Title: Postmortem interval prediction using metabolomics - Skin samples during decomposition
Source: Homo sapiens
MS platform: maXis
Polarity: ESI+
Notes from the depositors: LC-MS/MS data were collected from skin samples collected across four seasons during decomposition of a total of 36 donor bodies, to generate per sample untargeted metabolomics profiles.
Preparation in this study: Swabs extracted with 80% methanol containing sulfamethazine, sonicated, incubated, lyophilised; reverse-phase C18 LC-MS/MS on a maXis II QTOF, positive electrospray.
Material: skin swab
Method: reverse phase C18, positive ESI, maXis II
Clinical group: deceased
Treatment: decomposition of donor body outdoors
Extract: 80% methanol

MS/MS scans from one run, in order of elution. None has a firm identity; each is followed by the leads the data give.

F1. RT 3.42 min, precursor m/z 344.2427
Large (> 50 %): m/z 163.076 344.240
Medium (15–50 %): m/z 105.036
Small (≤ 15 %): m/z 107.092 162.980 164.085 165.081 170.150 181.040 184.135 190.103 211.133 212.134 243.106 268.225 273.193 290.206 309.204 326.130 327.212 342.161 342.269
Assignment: Mass differences fit H2O + NH3 to 309.204. Candidate ion formulas, none certain: C18H34NO5+, score 0.29. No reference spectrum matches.

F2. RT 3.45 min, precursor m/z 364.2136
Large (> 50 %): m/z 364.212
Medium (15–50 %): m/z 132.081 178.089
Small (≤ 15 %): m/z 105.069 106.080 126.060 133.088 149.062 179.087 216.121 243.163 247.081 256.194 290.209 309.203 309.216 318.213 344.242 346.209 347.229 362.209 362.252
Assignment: Ion formula probably C20H30NO5+. A better scan would help confirm this.

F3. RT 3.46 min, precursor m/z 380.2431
Large (> 50 %): m/z 362.233 [C21H32NO4+ (H2O lost)] 380.243 [C21H34NO5+ precursor]
Medium (15–50 %): m/z 344.218 363.233
Small (≤ 15 %): m/z 163.072 184.131 187.092 192.119 203.139 210.145 241.112 261.173 289.006 293.235 298.218 [C20H28NO+ (CH6O4 lost)] 309.208 [C18H29O4+ (C3H5NO lost)] 326.211 [C21H28NO2+ (3 H2O lost)] 345.214 361.168 362.152 363.191 378.160
Assignment: Ion formula probably C21H34NO5+. Estimated probability 0.58.

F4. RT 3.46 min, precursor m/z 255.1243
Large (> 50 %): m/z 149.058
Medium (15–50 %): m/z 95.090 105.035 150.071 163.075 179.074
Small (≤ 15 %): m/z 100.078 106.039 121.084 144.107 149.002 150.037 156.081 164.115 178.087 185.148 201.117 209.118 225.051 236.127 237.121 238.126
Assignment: Ion formula probably C13H19O5+. A better scan would help confirm this. Much of the strong signal is not assigned to this ion.

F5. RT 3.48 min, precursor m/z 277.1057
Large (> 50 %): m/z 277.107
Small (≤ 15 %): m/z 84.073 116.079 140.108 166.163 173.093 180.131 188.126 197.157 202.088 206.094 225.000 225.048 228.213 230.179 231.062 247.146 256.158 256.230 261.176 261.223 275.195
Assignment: Ion formula probably C13H18NaO5+. Another ion of the same compound would help confirm this.

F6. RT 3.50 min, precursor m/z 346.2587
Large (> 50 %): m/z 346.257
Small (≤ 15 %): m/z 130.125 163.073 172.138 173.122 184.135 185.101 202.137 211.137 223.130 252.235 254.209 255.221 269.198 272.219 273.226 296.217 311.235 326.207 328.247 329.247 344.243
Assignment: Ion formula probably C18H36NO5+. A better scan would help confirm this.

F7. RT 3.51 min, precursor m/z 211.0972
Large (> 50 %): m/z 149.060 [C9H9O2+ (*CCOC(=O)c1ccccc1)]
Medium (15–50 %): m/z 105.034 [C7H5O+ benzoyl]
Small (≤ 15 %): m/z 93.072 95.055 99.081 106.037 130.046 133.072 149.023 150.010 150.029 150.064 151.057 175.156 179.036 184.161 189.085 193.062 193.133 194.153 209.196 211.094 [C11H15O4+ precursor]
Assignment: Likely 2-(2-Hydroxyethoxy)ethyl benzoate, O=C(OCCOCCO)c1ccccc1 (C11H14O4, [M+H]+). Likely class: Benzene and substituted derivatives. A better scan would help confirm this. Estimated probability 0.76.
Chance of each structure for C11H14O4 [M+H]+: 2-(2-Hydroxyethoxy)ethyl benzoate, O=C(OCCOCCO)c1ccccc1, p=76%; other, p=24%

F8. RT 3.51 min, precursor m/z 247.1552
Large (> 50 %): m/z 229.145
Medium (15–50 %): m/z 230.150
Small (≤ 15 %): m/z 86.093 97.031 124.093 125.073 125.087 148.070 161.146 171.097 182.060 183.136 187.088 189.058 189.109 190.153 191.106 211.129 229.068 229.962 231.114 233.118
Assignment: Mass differences fit H2O to 229.145. Candidate ion formulas, none certain: C12H23O5+, score 0.62; C13H19N4O+, score 0.19. The first would be C12H22O5 as [M+H]+. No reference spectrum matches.

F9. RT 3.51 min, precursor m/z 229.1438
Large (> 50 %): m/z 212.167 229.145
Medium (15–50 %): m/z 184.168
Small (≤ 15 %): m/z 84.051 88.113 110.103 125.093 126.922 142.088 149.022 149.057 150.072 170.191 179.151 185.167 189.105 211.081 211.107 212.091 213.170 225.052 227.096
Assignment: Small ions: 88.113 C5H14N+. No confident formula. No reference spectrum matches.

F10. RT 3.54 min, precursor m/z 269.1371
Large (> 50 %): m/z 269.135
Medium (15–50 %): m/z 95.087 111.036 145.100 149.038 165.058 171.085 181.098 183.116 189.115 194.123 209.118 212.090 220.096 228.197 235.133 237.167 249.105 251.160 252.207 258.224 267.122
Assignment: Ion formula probably C12H22NaO5+. Another ion of the same compound would help confirm this. Much of the strong signal is not assigned to this ion.

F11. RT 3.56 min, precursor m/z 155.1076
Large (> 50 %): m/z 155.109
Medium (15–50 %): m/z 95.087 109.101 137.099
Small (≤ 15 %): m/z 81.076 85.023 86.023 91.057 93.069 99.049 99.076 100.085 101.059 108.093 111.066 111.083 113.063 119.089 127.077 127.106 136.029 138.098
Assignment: Ion formula C9H15O2+; adduct and structure open. A better scan would help confirm this.

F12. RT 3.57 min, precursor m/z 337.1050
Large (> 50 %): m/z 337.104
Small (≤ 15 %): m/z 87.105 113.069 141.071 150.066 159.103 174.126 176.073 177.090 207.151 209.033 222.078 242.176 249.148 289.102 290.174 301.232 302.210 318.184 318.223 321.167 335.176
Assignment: Ion formula C18H18NaO5+; adduct and structure open. Another ion of the same compound would help confirm this.

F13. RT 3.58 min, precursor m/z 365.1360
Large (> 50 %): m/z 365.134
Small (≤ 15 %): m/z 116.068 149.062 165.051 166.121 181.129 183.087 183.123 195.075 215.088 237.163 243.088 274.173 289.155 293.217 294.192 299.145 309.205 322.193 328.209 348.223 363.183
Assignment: Ion formula C20H22NaO5+; adduct and structure open. Another ion of the same compound would help confirm this.

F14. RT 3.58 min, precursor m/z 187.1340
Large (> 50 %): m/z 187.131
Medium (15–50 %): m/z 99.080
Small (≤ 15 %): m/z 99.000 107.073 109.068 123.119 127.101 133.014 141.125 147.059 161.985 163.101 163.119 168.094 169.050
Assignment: Ion formula C10H19O3+; adduct and structure open. A better scan would help confirm this.

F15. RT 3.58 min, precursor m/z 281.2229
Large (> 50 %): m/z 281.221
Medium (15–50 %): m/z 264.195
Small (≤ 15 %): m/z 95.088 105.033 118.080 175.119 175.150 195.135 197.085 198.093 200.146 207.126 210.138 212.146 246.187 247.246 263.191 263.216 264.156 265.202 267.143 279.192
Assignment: Ion formula probably C16H29N2O2+. A better scan would help confirm this.

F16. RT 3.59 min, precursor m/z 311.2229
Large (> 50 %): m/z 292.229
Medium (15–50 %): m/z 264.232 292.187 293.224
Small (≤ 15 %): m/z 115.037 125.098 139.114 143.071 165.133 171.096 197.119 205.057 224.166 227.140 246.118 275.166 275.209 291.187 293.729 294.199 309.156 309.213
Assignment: Ion formula probably C18H31O4+. A better scan would help confirm this.

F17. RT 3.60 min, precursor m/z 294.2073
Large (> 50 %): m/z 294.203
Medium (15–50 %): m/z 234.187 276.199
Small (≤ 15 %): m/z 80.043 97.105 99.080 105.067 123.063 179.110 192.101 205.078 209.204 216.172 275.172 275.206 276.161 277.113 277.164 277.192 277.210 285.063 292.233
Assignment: Ion formula probably C17H28NO3+.

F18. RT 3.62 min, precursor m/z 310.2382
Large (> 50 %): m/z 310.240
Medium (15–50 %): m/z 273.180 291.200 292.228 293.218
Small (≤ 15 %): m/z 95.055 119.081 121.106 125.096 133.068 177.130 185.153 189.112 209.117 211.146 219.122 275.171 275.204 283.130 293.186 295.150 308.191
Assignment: Ion formula probably C18H32NO3+.

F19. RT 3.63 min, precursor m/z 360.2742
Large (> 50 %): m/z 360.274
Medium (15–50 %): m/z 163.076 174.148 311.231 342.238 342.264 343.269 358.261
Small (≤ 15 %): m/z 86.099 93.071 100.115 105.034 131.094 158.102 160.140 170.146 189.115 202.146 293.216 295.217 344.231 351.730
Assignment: Mass differences fit H2O to 342.264. Candidate ion formulas, none certain: C19H38NO5+, score 0.87. The first would be C19H37NO5 as [M+H]+. Under C19H38NO5+: assigned ions: 342.264 C19H36NO4+, 202.146 C10H20NO3+, 174.148 C9H20NO2+, 163.076 C10H11O2+, 105.034 C7H5O+, 93.071 C7H9+. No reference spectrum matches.

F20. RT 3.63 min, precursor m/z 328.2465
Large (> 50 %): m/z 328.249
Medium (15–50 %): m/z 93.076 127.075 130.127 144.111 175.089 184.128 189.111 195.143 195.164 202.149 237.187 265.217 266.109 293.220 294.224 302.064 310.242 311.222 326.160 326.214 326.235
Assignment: Ion formula probably C18H34NO4+. A better scan would help confirm this.

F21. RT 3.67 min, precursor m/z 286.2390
Large (> 50 %): m/z 100.112 [C6H14N+] 286.235 [C16H32NO3+ precursor]
Medium (15–50 %): m/z 101.114 186.145 228.161 [C12H22NO3+ (C4H10 lost)] 251.150
Small (≤ 15 %): m/z 88.032 95.054 97.069 105.038 105.074 125.131 [C9H17+] 143.105 [C8H15O2+] 155.112 160.124 187.157 191.188 204.102 209.194 248.257 269.214 [C16H29O3+ (NH3 lost)] 284.180
Assignment: Ion formula probably C16H32NO3+. A better scan would help confirm this. Estimated probability 0.68.

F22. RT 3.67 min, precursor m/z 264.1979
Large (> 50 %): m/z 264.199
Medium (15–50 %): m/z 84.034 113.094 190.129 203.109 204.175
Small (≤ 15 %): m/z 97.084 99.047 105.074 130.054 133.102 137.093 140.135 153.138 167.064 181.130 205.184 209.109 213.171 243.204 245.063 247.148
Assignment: Ion formula probably C16H26NO2+. A better scan would help confirm this.
